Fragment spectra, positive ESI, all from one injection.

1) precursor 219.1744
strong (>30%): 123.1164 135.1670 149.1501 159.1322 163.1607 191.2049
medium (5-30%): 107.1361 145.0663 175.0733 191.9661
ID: Fragments with one fitting formula: 123.1164 C9H15+. tR 34.4 min.

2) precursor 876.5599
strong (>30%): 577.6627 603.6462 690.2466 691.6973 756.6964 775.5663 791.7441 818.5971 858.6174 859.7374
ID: Tentative composition C45H83NO13P+. Some main peaks are unassigned, so the spectrum may be mixed. tR 44.0 min.

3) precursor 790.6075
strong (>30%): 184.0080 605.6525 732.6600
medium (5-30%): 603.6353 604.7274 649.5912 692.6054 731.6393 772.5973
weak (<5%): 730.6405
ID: Neutral losses: H2O to 772.5973, C2H8NO4P to 649.5912. tR 51.9 min.

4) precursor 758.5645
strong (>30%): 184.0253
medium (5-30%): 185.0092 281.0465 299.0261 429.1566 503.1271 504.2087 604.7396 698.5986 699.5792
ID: Tentative composition C42H81NO8P+. A better scan would help confirm this. tR 51.9 min.

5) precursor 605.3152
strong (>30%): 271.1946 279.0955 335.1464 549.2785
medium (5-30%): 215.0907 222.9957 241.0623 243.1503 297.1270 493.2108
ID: Ion formula C33H51O6P2+; adduct and structure open. A better scan would help confirm this. tR 57.7 min.

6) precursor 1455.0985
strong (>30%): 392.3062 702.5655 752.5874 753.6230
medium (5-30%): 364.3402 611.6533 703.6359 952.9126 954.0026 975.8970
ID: Tentative composition C79H158NO17P2+. Some main peaks are unassigned, so the spectrum may be mixed. tR 58.2 min.

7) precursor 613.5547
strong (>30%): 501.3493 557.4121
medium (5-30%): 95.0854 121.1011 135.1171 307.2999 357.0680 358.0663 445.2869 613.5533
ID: Fragments with one fitting formula: 135.1171 C10H15+, 121.1011 C9H13+, 95.0854 C7H11+. tR 59.7 min.

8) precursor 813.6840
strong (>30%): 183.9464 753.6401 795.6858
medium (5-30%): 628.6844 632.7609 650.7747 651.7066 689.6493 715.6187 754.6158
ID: Tentative composition C47H94N2O6P+. Some main peaks are unassigned, so the spectrum may be mixed. tR 63.3 min.

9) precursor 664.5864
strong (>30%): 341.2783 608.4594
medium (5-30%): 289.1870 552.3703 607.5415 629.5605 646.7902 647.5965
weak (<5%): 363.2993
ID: Tentative composition C41H78NO5+. Some main peaks are unassigned, so the spectrum may be mixed. tR 63.4 min.

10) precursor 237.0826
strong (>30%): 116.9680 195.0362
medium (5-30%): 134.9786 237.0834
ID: Reads as calcium adduct ion (CaC8H21O3S+). tR 65.2 min.

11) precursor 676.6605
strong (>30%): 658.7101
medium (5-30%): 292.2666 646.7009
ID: Likely inorganic or metal-containing ion. A better scan would help confirm this. tR 66.2 min.

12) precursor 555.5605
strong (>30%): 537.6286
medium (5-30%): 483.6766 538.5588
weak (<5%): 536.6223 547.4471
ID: Likely inorganic or metal-containing ion. tR 67.6 min.

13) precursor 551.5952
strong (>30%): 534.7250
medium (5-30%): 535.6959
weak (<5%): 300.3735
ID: Likely inorganic or metal-containing ion. tR 69.1 min.

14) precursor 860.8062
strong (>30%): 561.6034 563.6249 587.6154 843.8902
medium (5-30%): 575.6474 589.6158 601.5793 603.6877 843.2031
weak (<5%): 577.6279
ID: Tentative composition C55H106NO5+. A better scan would help confirm this. tR 71.8 min.

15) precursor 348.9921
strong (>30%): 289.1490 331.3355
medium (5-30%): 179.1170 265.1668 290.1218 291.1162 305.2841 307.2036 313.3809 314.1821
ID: Unassigned. tR 78.1 min.

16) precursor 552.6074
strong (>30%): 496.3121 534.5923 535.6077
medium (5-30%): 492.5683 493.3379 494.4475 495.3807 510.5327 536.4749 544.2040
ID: Tentative composition C37H78NO+. tR 78.5 min.

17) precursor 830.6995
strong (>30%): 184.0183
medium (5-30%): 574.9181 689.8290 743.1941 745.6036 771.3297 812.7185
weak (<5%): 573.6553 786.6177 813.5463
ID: Ion formula C48H97NO7P+; adduct and structure open. A better scan would help confirm this. tR 80.7 min.

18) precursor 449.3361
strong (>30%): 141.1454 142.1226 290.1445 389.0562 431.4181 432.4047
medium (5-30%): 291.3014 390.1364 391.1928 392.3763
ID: Fragments with one fitting formula: 142.1226 C8H16NO+. tR 83.4 min.

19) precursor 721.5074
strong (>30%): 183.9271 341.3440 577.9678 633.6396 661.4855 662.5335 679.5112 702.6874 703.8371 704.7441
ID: Neutral losses: C2H4O2 to 661.4855. tR 87.6 min.

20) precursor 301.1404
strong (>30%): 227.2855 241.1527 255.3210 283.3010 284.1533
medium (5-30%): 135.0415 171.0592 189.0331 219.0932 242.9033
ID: Tentative composition C16H22NaO4+. This ion alone may not settle the call. tR 87.9 min.

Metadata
Organism or sample type: Homo sapiens
Mass spectrometer: LTQ Orbitrap Velos
Study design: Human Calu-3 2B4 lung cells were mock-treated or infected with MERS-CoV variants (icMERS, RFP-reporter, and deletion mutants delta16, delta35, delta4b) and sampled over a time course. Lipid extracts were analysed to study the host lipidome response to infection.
Method: lipidomics, positive mode
Time: 18 hours
Material: Calu-3 2B4 cells
Treatment: MERS-CoV delta16 mutant infection
Title: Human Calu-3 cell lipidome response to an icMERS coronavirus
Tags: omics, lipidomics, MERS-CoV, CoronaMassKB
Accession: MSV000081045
